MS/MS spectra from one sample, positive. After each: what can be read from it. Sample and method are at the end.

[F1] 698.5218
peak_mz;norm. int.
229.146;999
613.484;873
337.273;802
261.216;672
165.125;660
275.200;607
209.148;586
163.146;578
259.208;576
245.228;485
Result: No formula scored well. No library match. Retention 13.4 min.

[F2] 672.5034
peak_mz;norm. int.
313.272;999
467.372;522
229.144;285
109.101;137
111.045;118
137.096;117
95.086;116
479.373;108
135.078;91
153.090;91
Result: By mass alone: 153.090 C9H13O2+, 109.101 C8H13+. No formula scored well. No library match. Retention 13.5 min.

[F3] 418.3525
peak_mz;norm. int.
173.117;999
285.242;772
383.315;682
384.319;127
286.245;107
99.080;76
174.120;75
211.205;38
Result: Composition C23H48NO5+; not identified further. Retention 13.5 min.

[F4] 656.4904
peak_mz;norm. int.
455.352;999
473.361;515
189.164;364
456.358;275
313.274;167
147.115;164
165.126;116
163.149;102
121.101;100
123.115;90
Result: Likely formula C40H62O6 ([M+NH4]+, ion C40H66NO6+). Retention 13.5 min.

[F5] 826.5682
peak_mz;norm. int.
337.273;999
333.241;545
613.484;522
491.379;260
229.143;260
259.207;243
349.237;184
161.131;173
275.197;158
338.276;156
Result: No formula scored well. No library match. Retention 13.5 min.

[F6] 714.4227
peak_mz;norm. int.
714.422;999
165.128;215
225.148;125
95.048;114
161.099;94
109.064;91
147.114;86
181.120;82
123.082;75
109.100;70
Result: By mass alone: 109.100 C8H13+, 95.048 C6H7O+. No formula scored well. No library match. Retention 13.6 min.

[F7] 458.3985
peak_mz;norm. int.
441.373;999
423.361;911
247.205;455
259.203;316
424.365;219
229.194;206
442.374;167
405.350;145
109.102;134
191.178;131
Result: Likely formula C30H48O2 ([M+NH4]+, ion C30H52NO2+). Retention 13.7 min.
Peak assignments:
  m/z 423.361 C30H47O+ loss of H2O + NH3
  m/z 405.350 C30H45+ loss of 2 H2O + NH3
  m/z 259.203 C18H27O+
  m/z 247.205 C17H27O+
  m/z 229.194 C17H25+
  m/z 191.178 C14H23+

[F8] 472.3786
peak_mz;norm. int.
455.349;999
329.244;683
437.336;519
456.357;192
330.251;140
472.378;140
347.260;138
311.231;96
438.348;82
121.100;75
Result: Precursor loses NH3 to 455.349. No formula scored well. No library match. Retention 13.8 min.

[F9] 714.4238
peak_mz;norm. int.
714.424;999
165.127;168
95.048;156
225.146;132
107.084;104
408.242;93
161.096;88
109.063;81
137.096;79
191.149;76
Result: By mass alone: 137.096 C9H13O+. No formula scored well. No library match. Retention 13.8 min.

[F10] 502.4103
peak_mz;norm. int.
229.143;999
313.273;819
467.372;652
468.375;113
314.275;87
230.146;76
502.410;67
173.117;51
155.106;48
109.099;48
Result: Ion formula probably C28H56NO6+. Retention 13.8 min.
Peak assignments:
  m/z 502.410 precursor
  m/z 467.372 C28H51O5+ loss of H2O + NH3
  m/z 229.143 C12H21O4+
  m/z 155.106 C9H15O2+

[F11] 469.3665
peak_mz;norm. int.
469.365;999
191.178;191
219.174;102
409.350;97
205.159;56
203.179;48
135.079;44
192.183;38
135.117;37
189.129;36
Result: Composition C31H49O3+; not identified further. Retention 13.9 min.

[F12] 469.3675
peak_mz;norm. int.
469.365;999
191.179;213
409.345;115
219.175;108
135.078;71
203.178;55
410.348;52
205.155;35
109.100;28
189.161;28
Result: Composition C31H49O3+; not identified further. This scan alone may not settle the call. Retention 13.9 min.
Peak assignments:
  m/z 469.365 precursor
  m/z 409.345 C29H45O+ loss of C2H4O2
  m/z 203.178 C15H23+
  m/z 191.179 C14H23+
  m/z 109.100 C8H13+
Candidates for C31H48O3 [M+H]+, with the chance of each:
  COC(=O)C12CCC(C)(C)CC1=C1CCC3C4(C)CCC(=O)C(C)(C)C4CCC3(C)C1(C)CC2 0.14
  methyl betulonate, C=C(C)C1CCC2(C(=O)OC)CCC3(C)C(CCC4C5(C)CCC(=O)C(C)(C)C5CCC43C)C12 0.05
  none of these 0.81

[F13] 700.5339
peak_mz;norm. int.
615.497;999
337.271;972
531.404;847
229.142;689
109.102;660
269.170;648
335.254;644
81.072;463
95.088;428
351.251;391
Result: No formula scored well. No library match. Retention 13.9 min.

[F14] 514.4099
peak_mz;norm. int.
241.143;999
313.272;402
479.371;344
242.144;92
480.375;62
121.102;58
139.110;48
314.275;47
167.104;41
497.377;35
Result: Ion formula probably C29H56NO6+. Retention 13.9 min.
Peak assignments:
  m/z 479.371 C29H51O5+ loss of H2O + NH3
  m/z 313.272 C19H37O3+
  m/z 241.143 C13H21O4+
  m/z 139.110 C9H15O+

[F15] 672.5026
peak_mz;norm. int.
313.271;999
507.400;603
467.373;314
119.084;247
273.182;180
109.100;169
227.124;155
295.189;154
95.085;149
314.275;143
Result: Likely formula C37H66O9 ([M+NH4]+, ion C37H70NO9+). Retention 13.9 min.
Peak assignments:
  m/z 507.400 C31H55O5+
  m/z 313.271 C19H37O3+
  m/z 295.189 C17H27O4+
  m/z 273.182 C18H25O2+
  m/z 109.100 C8H13+
  m/z 95.085 C7H11+

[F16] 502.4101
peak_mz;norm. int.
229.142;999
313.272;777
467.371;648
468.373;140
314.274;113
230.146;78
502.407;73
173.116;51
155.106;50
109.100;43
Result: Ion formula probably C28H56NO6+. Retention 13.9 min.
Peak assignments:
  m/z 502.407 precursor
  m/z 467.371 C28H51O5+ loss of H2O + NH3
  m/z 313.272 C19H37O3+
  m/z 229.142 C12H21O4+
  m/z 173.116 C9H17O3+
  m/z 155.106 C9H15O2+
  m/z 109.100 C8H13+

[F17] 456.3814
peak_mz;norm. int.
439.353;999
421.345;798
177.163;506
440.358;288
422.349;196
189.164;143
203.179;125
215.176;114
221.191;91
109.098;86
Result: Ion formula probably C30H50NO2+. Another ion of the same compound would help confirm this. Retention 14.0 min.
Peak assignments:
  m/z 439.353 C30H47O2+ loss of NH3
  m/z 421.345 C30H45O+ loss of H2O + NH3
  m/z 203.179 C15H23+
  m/z 177.163 C13H21+

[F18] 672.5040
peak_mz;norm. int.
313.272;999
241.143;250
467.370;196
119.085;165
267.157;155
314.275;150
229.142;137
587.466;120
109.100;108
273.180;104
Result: Likely formula C37H66O9 ([M+NH4]+, ion C37H70NO9+). This scan alone may not settle the call. Retention 14.0 min.
Peak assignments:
  m/z 467.370 C28H51O5+
  m/z 313.272 C19H37O3+
  m/z 267.157 C15H23O4+
  m/z 241.143 C13H21O4+
  m/z 229.142 C12H21O4+
  m/z 119.085 C9H11+
  m/z 109.100 C8H13+

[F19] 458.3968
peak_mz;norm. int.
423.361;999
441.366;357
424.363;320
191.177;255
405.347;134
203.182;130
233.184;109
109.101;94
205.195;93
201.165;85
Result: Composition C30H52NO2+; not identified further. This scan alone may not settle the call. Retention 14.1 min.

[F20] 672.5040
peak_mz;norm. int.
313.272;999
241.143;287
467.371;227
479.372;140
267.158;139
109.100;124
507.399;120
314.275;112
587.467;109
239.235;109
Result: Likely formula C37H66O9 ([M+NH4]+, ion C37H70NO9+). This scan alone may not settle the call. Retention 14.1 min.
Peak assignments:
  m/z 507.399 C31H55O5+
  m/z 479.372 C29H51O5+
  m/z 467.371 C28H51O5+
  m/z 313.272 C19H37O3+
  m/z 267.158 C15H23O4+
  m/z 241.143 C13H21O4+
  m/z 239.235 C16H31O+
  m/z 109.100 C8H13+

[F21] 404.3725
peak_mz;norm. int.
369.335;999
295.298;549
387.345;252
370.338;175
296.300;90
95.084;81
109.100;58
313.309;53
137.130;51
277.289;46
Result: Tentatively the lipid MG 20:0 (C23H46O4, [M+NH4]+). Retention 14.1 min.
Peak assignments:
  m/z 387.345 C23H47O4+ loss of NH3
  m/z 369.335 C23H45O3+ loss of H2O + NH3
  m/z 313.309 C20H41O2+ loss of C3H9NO2
  m/z 295.298 C20H39O+
  m/z 109.100 C8H13+
  m/z 95.084 C7H11+

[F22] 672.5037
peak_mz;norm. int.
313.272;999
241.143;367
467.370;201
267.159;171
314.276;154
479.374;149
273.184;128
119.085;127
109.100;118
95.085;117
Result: Likely formula C37H66O9 ([M+NH4]+, ion C37H70NO9+). This scan alone may not settle the call. Retention 14.1 min.
Peak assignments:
  m/z 467.370 C28H51O5+
  m/z 313.272 C19H37O3+
  m/z 273.184 C18H25O2+
  m/z 241.143 C13H21O4+
  m/z 119.085 C9H11+
  m/z 109.100 C8H13+
  m/z 95.085 C7H11+

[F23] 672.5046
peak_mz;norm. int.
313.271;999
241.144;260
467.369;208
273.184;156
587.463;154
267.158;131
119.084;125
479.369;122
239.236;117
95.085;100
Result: Ion formula probably C37H70NO9+. This scan alone may not settle the call. Retention 14.1 min.
Peak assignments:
  m/z 479.369 C29H51O5+
  m/z 467.369 C28H51O5+
  m/z 313.271 C19H37O3+
  m/z 267.158 C15H23O4+
  m/z 241.144 C16H19NO+•
  m/z 239.236 C16H31O+
  m/z 119.084 C9H11+
  m/z 95.085 C7H11+

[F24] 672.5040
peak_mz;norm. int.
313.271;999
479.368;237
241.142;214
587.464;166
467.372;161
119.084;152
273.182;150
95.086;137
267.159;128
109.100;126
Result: By mass alone: 119.084 C9H11+, 109.100 C8H13+. No formula scored well. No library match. Retention 14.1 min.

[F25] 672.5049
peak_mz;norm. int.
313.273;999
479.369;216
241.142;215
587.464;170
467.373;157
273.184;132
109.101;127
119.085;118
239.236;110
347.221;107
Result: By mass alone: 119.085 C9H11+. No formula scored well. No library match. Retention 14.1 min.

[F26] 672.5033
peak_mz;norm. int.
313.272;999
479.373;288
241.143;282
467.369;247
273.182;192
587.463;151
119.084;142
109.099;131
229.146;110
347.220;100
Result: By mass alone: 119.084 C9H11+. No formula scored well. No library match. Retention 14.2 min.

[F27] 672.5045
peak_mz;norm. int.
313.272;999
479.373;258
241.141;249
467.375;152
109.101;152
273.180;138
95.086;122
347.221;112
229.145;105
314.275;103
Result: By mass alone: 109.101 C8H13+. No formula scored well. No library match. Retention 14.2 min.

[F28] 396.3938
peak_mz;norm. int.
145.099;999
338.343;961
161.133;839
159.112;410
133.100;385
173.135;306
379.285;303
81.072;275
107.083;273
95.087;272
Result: Ion formula probably C24H50N3O+. Another ion of the same compound would help confirm this. Retention 14.2 min.

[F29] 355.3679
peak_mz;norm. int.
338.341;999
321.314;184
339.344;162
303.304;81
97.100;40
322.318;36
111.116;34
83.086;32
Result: Ion formula probably C22H47N2O+. Retention 14.2 min.

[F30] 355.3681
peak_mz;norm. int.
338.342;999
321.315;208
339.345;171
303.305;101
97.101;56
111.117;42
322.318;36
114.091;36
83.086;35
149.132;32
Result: Ion formula probably C22H47N2O+. Another ion of the same compound would help confirm this. Retention 14.2 min.

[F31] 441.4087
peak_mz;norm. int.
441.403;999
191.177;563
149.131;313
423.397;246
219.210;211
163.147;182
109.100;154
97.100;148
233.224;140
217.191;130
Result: Precursor loses H2O to 423.397. By mass alone: 163.147 C12H19+, 109.100 C8H13+, 97.100 C7H13+. No formula scored well. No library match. Retention 14.2 min.

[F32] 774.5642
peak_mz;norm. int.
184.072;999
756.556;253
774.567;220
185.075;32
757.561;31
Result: Likely the lipid PC 34:2;O (C42H80NO9P, [M+H]+). Retention 14.3 min.
Peak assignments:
  m/z 774.567 precursor
  m/z 184.072 C5H15NO4P+

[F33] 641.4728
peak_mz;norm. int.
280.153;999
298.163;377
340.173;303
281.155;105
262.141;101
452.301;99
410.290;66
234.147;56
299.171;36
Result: Ion formula probably C35H65N2O8+. Retention 14.3 min.
Peak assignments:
  m/z 340.173 C17H26NO6+
  m/z 298.163 C15H24NO5+
  m/z 280.153 C15H22NO4+
  m/z 262.141 C15H20NO3+
  m/z 234.147 C14H20NO2+

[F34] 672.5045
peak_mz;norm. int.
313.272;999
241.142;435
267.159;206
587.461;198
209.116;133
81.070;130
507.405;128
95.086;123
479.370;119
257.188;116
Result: No formula scored well. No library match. Retention 14.4 min.

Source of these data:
Organism: Euphorbia acanthothamnos
Mass spectrometer: maXis
Material: whole plant, pooled specimens
Setting: botanical garden greenhouse
Extract: ethyl acetate then acetonitrile
Method: LC-MS/MS reverse phase C18, ESI positive, qTOF maXis II
Project: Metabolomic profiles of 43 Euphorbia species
